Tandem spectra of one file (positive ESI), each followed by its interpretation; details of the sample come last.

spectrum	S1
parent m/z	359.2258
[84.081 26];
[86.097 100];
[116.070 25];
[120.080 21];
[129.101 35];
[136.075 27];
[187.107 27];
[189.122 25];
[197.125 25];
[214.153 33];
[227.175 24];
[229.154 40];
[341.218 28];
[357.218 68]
Ion C16H31N4O5+, likely [M+H]+ of C16H30N4O5; structure open. A better scan would help confirm this. Estimated probability 0.86. RT = 2.1 min

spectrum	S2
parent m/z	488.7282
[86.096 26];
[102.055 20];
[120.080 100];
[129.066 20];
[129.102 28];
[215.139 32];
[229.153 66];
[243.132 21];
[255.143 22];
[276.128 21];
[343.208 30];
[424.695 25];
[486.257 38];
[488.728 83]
Small ions: 120.080 C8H10N+, 102.055 C4H8NO2+, 86.096 C5H12N+. Commonly read as 120.080 (phenylalanine immonium), 86.096 (leucine or isoleucine immonium), though other structures fit. RT = 2.1 min

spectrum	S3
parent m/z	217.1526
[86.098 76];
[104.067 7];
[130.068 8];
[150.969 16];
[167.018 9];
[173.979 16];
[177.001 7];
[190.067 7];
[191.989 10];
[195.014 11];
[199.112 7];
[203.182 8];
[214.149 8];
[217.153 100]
Ion formula C10H21N2O3+; adduct and structure open. A better scan would help confirm this. RT = 2.1 min

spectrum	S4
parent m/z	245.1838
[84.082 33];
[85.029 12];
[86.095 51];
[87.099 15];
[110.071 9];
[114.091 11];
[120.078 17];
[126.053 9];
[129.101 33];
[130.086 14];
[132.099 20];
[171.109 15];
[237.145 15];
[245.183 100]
Ion formula C12H25N2O3+; adduct and structure open. A better scan would help confirm this. RT = 2.1 min

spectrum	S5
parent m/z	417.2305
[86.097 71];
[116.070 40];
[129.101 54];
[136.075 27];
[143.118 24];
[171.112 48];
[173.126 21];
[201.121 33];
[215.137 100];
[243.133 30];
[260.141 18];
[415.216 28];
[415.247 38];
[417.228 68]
Fragments: 215.137 C10H19N2O3+, 129.101 C6H13N2O+, 86.097 C5H12N+. Ion C18H33N4O7+, likely [M+H]+ of C18H32N4O7; structure open. Estimated probability 0.76. RT = 2.1 min

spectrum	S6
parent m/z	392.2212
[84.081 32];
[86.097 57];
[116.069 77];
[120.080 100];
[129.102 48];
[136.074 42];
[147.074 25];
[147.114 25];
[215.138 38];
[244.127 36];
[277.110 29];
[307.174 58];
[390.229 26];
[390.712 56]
Small ions: 147.074 C5H11N2O3+, 116.069 C5H10NO2+, 86.097 C5H12N+, 84.081 C5H10N+. Commonly read as 86.097 (leucine or isoleucine immonium), 84.081 (lysine or pipecolate immonium), though other structures fit. RT = 2.1 min

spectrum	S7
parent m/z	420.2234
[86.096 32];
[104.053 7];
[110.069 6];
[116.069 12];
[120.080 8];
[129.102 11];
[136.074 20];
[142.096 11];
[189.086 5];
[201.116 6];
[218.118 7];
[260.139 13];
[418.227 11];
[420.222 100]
Ion C20H30N5O5+, likely [M+H]+ of C20H29N5O5; structure open. Likely class: Carboxylic acids and derivatives. A better scan would help confirm this. Estimated probability 0.87. RT = 2.2 min.
Chance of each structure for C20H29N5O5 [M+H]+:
- NC(N)=NCCCCC(=O)NC(Cc1ccc(O)cc1)C(=O)N1CCCC1C(=O)O (in silico), p=0.19
- other, p=0.81

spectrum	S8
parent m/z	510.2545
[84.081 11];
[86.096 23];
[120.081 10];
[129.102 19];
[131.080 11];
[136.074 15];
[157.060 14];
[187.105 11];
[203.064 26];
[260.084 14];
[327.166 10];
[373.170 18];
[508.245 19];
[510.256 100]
Ion formula probably C23H36N5O8+. Another ion of the same compound would help confirm this. Estimated probability 0.68. RT = 2.2 min

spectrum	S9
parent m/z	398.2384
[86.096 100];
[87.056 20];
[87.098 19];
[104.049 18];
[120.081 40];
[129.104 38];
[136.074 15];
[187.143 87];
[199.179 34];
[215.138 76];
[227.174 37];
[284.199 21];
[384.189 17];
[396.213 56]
Small ions: 120.081 C8H10N+, 87.056 C3H7N2O+, 86.096 C5H12N+. Commonly read as 120.081 (phenylalanine immonium), 86.096 (leucine or isoleucine immonium), though other structures fit. RT = 2.2 min

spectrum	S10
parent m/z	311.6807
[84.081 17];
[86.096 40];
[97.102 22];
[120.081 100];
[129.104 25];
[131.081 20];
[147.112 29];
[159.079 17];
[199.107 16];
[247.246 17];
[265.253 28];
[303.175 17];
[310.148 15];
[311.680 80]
Small ions: 97.102 C7H13+, 86.096 C5H12N+, 84.081 C5H10N+. Commonly read as 86.096 (leucine or isoleucine immonium), 84.081 (lysine or pipecolate immonium), though other structures fit. RT = 2.2 min

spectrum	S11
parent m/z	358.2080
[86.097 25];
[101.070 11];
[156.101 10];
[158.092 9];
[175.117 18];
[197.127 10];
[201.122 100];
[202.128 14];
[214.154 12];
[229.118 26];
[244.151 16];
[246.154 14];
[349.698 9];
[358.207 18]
Small ions: 101.070 C4H9N2O+, 86.097 C5H12N+. Commonly read as 86.097 (leucine or isoleucine immonium), though other structures fit. RT = 2.2 min

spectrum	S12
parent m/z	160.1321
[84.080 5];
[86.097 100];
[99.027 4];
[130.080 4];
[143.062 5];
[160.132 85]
Ion formula C8H18NO2+; adduct and structure open. A better scan would help confirm this. Estimated probability 0.98. RT = 2.2 min

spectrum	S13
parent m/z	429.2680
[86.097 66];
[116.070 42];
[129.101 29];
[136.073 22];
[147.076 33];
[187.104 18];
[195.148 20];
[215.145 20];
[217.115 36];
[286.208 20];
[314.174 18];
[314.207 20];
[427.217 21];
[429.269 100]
Ion C20H37N4O6+, likely [M+H]+ of C20H36N4O6; structure open. A better scan would help confirm this. Estimated probability 0.89. RT = 2.3 min

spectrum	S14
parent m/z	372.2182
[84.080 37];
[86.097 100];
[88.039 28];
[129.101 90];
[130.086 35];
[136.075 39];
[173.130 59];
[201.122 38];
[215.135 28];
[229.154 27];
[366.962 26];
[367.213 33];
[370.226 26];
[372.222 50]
Small ions: 88.039 C3H6NO2+, 86.097 C5H12N+, 84.080 C5H10N+. Commonly read as 86.097 (leucine or isoleucine immonium), 84.080 (lysine or pipecolate immonium), though other structures fit. RT = 2.3 min

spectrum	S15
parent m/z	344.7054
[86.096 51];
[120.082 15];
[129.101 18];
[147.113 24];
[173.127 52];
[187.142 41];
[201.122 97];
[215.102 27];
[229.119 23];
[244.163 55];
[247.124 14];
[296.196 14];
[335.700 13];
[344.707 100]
Small ions: 86.096 C5H12N+. Commonly read as 86.096 (leucine or isoleucine immonium), though other structures fit. RT = 2.3 min

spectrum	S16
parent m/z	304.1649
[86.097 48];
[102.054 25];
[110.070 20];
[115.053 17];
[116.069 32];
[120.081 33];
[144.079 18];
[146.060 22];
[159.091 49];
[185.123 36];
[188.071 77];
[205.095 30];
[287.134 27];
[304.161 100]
Assigned ions: 188.071 C11H10NO2+, 159.091 C10H11N2+, 86.097 C5H12N+. [M+H]+ of C16H21N3O3; probably Val-trp, CC(C)C(N)C(=O)NC(Cc1c[nH]c2ccccc12)C(=O)O or a near isomer. Likely class: Carboxylic acids and derivatives. Estimated probability 0.82. RT = 2.3 min.
Chance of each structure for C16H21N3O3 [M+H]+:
- Val-trp, CC(C)C(N)C(=O)NC(Cc1c[nH]c2ccccc12)C(=O)O, p=0.29
- NCCCCC(=O)NC(Cc1c[nH]c2ccccc12)C(=O)O (in silico), p=0.06
- 2-(2-aminopentanoylamino)-3-(1H-indol-3-yl)propanoic acid, CCCC(N)C(=O)NC(Cc1c[nH]c2ccccc12)C(=O)O, p=0.05
- tryptophylvaline, CC(C)C(NC(=O)C(N)Cc1c[nH]c2ccccc12)C(=O)O, p=0.04
- other, p=0.56

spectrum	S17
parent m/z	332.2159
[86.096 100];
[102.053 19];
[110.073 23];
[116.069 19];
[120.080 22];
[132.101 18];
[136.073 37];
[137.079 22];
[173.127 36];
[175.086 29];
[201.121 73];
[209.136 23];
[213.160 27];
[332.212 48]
Ion C15H30N3O5+, likely [M+H]+ of C15H29N3O5; structure open. A better scan would help confirm this. Estimated probability 0.90. RT = 2.3 min

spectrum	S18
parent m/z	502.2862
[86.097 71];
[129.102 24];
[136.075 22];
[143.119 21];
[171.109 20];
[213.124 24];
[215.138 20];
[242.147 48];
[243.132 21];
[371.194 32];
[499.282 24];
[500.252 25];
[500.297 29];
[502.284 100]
Ion C22H40N5O8+, likely [M+H]+ of C22H39N5O8; structure open. A better scan would help confirm this. Estimated probability 0.85. RT = 2.3 min

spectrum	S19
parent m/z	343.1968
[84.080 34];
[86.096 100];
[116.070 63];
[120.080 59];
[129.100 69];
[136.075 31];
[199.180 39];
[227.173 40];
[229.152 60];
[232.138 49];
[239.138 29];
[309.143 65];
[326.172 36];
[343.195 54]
Ion C15H27N4O5+, likely [M+H]+ of C15H26N4O5; structure open. A better scan would help confirm this. Estimated probability 0.89. RT = 2.4 min

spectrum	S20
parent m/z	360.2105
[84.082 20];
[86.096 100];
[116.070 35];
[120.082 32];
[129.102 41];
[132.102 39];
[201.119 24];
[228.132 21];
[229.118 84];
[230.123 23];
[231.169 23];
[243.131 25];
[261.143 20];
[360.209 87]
Neutral losses: C5H7NO3 to 231.169. Assigned ions: 229.118 C10H17N2O4+, 129.102 C6H13N2O+, 86.096 C5H12N+. Ion formula probably C16H30N3O6+. Estimated probability 0.59. RT = 2.4 min.
Chance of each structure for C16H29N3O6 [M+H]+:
- Leu-Asp-Leu, CC(C)CC(N)C(=O)NC(CC(=O)O)C(=O)NC(CC(C)C)C(=O)O, p=0.10
- Val-Glu-Ile, CCC(C)C(NC(=O)C(CCC(=O)O)NC(=O)C(N)C(C)C)C(=O)O, p=0.06
- Glu-Val-Ile, CCC(C)C(NC(=O)C(NC(=O)C(N)CCC(=O)O)C(C)C)C(=O)O, p=0.04
- other, p=0.80

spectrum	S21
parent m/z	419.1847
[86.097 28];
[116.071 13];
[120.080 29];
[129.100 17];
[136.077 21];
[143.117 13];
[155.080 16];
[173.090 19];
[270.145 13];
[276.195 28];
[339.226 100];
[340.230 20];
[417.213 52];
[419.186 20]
Neutral losses: SO3 to 339.226. Small ions: 120.080 C8H10N+, 116.071 C5H10NO2+, 86.097 C5H12N+. Commonly read as 120.080 (phenylalanine immonium), 86.097 (leucine or isoleucine immonium), though other structures fit. RT = 2.4 min

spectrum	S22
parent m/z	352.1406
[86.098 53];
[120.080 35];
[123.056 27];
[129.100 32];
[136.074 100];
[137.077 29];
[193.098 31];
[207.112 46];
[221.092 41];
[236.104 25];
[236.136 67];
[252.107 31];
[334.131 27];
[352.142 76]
Neutral losses: H2O to 334.131. Ion formula probably C14H26NO7S+. A better scan would help confirm this. RT = 2.4 min

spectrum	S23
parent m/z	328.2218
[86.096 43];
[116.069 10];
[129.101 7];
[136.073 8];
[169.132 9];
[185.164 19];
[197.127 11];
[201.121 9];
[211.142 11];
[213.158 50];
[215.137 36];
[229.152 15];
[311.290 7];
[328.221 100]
Peaks explained: 215.137 C10H19N2O3+, 213.158 C11H21N2O2+, 185.164 C10H21N2O+, 86.096 C5H12N+. [M+H]+ of C16H29N3O4; a weak lead is Ile-Pro-Val, CCC(C)C(N)C(=O)N1CCCC1C(=O)NC(C(=O)O)C(C)C or something close to it. Estimated probability 0.51. RT = 2.4 min.
Chance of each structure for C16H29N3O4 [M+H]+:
- Ile-Pro-Val, CCC(C)C(N)C(=O)N1CCCC1C(=O)NC(C(=O)O)C(C)C, p=0.14
- Leu-Pro-Val, CC(C)CC(N)C(=O)N1CCCC1C(=O)NC(C(=O)O)C(C)C, p=0.06
- Leu-Val-Pro, CC(C)CC(N)C(=O)NC(C(=O)N1CCCC1C(=O)O)C(C)C, p=0.03
- other, p=0.77

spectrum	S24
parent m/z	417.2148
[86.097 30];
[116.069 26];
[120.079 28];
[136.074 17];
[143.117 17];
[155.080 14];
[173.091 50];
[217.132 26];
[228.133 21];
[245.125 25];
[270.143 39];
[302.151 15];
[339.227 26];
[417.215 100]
Ion formula probably C21H29N4O5+. A better scan would help confirm this. Estimated probability 0.73. RT = 2.4 min.
Chance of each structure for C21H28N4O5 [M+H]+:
- NC(Cc1ccccc1)C(=O)N1CCCC1C(=O)NCC(=O)N1CCCC1C(=O)O, p=0.24
- other, p=0.76

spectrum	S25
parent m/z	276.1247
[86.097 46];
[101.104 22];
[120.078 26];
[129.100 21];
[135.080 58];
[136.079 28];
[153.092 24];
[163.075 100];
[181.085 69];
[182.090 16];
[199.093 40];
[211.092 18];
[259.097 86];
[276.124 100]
Neutral losses: NH3 to 259.097. Ion formula probably C12H22NO4S+. A better scan would help confirm this. Estimated probability 0.90. RT = 2.4 min

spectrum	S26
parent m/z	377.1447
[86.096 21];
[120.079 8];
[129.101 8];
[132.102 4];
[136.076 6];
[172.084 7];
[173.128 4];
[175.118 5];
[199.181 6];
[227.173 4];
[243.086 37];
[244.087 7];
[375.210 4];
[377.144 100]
Peaks explained: 175.118 C6H15N4O2+, 136.076 C8H10NO+, 132.102 C6H14NO2+, 129.101 C6H13N2O+, 120.079 C8H10N+, 86.096 C5H12N+. Likely Riboflavin, Cc1cc2nc3c(=O)[nH]c(=O)nc-3n(CC(O)C(O)C(O)CO)c2cc1C (C17H20N4O6, [M+H]+). Likely class: Pteridines and derivatives. Estimated probability 0.82. RT = 2.4 min.
Chance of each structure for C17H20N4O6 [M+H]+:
- Riboflavin, Cc1cc2nc3c(=O)[nH]c(=O)nc-3n(CC(O)C(O)C(O)CO)c2cc1C, p=0.82
- other, p=0.18

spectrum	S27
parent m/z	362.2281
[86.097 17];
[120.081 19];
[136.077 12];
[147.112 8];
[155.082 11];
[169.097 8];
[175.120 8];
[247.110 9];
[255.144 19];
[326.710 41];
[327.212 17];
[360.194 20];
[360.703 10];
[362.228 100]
Small ions: 120.081 C8H10N+, 86.097 C5H12N+. Commonly read as 120.081 (phenylalanine immonium), 86.097 (leucine or isoleucine immonium), though other structures fit. RT = 2.4 min

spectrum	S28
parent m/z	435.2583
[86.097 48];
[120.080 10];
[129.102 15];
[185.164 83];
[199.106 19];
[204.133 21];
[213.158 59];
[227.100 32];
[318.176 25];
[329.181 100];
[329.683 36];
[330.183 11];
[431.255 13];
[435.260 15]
Small ions: 86.097 C5H12N+. Commonly read as 86.097 (leucine or isoleucine immonium), though other structures fit. RT = 2.4 min

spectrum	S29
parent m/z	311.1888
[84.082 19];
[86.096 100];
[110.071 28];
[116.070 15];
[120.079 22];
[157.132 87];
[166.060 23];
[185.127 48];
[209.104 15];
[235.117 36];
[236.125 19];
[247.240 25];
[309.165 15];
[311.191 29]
Small ions: 86.096 C5H12N+. Commonly read as 86.096 (leucine or isoleucine immonium), though other structures fit. RT = 2.5 min

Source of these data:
Organism: Mus musculus
Mass spectrometer: maXis
Preparation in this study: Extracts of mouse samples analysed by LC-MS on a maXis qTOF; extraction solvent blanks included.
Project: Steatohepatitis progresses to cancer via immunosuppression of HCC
Tags: HCC, NAFLD, NASH
